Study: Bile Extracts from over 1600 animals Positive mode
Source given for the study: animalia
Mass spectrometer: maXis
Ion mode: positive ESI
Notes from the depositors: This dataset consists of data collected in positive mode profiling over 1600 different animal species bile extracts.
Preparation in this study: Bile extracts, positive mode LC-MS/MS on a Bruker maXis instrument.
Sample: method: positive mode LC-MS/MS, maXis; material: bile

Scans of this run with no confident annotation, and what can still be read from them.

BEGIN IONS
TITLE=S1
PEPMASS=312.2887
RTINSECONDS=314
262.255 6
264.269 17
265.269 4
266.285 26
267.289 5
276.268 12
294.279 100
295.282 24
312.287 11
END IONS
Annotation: Likely formula C19H37NO2 ([M+H]+, ion C19H38NO2+). Confidence 0.70.
Peaks:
312.287 = precursor
294.279 = C19H36NO+ loss of H2O
276.268 = C19H34N+ loss of 2 H2O
266.285 = C18H36N+ loss of CH2O2
264.269 = C18H34N+ loss of CH4O2
262.255 = C18H32N+ loss of CH6O2

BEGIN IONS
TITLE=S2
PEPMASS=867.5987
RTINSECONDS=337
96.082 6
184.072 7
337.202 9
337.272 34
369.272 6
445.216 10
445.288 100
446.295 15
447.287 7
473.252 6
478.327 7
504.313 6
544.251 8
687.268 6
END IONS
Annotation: Ion formula probably C50H84NaO10+. Confidence 0.55.

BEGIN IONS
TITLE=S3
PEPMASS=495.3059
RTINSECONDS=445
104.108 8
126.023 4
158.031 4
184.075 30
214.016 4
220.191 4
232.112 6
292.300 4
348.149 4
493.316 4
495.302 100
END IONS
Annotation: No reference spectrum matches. Candidate ion formulas, none certain: C26H43N2O7+ 0.29. Low-mass fragments fit 104.108 C5H14NO+. Commonly read as 104.108 (choline), though other structures fit.

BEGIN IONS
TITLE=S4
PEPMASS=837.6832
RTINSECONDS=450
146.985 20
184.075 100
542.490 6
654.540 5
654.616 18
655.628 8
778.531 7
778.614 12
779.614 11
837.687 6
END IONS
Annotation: Ion formula probably C47H95N2NaO6P+. Confidence 0.74.
Peaks:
837.687 = precursor
778.614 = C44H86NNaO6P+ loss of C3H9N
542.490 = C34H65NNaO2+
146.985 = C4H4O4P+

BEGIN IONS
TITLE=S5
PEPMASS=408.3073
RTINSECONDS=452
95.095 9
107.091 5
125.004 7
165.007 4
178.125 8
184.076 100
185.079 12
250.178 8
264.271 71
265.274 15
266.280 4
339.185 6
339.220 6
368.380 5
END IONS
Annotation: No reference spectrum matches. Candidate ion formulas, none certain: C24H42NO4+ 0.15.

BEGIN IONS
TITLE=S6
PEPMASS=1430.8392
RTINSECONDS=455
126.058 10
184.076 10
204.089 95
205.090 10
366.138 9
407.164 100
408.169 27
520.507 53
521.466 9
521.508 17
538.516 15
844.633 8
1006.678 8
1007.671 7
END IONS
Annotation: Tentatively i-Forssman d18:1/16:0, CCCCCCCCCCCCCC=CC(O)C(COC1OC(CO)C(OC2OC(CO)C(O)C(OC3OC(CO)C(O)C(OC4OC(CO)C(O)C(OC5OC(CO)C(O)C(O)C5NC(C)=O)C4NC(C)=O)C3O)C2O)C(O)C1O)NC(=O)CCCCCCCCCCCCCCC or a related isomer (C68H123N3O28, [M+H]+). Likely class: Sphingolipids. Confidence 0.52.
Possible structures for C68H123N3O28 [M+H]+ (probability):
0.19 Forssman d18:1/16:0, CCCCCCCCCCCCCC=CC(O)C(COC1OC(CO)C(OC2OC(CO)C(OC3OC(CO)C(O)C(OC4OC(CO)C(O)C(OC5OC(CO)C(O)C(O)C5NC(C)=O)C4NC(C)=O)C3O)C(O)C2O)C(O)C1O)NC(=O)CCCCCCCCCCCCCCC
0.17 i-Forssman d18:1/16:0, CCCCCCCCCCCCCC=CC(O)C(COC1OC(CO)C(OC2OC(CO)C(O)C(OC3OC(CO)C(O)C(OC4OC(CO)C(O)C(OC5OC(CO)C(O)C(O)C5NC(C)=O)C4NC(C)=O)C3O)C2O)C(O)C1O)NC(=O)CCCCCCCCCCCCCCC
0.04 CCCCCCCCCCCCCC=CC(O)C(COC1OC(CO)C(OC2OC(CO)C(OC3OC(CO)C(O)C(OC4OC(COC5OC(CO)C(O)C(O)C5NC(C)=O)C(O)C(O)C4NC(C)=O)C3O)C(O)C2O)C(O)C1O)NC(=O)CCCCCCCCCCCCCCC
0.60 something else
Peaks:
184.076 = C12H10NO+

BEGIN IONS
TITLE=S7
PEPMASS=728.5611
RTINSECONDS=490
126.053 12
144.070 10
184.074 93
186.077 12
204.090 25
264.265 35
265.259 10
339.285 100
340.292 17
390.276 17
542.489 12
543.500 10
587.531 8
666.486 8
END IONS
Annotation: A weak lead: PE O-36:3, C41H78NO7P, [M+H]+. Confidence 0.66.
Peaks:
666.486 = C38H69NO6P+ loss of C3H10O
390.276 = C20H41NO4P+
184.074 = C5H15NO4P+

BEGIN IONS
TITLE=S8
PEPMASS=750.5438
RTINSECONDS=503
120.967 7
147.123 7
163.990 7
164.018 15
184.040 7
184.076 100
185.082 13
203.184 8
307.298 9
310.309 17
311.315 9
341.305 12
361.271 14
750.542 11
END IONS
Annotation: Ion formula probably C43H77NO7P+. Likely class: Glycerophospholipids. Confidence 0.66.
Peaks:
750.542 = precursor
341.305 = C21H41O3+
310.309 = C20H40NO+
184.076 = C12H10NO+
184.040 = C11H6NO2+
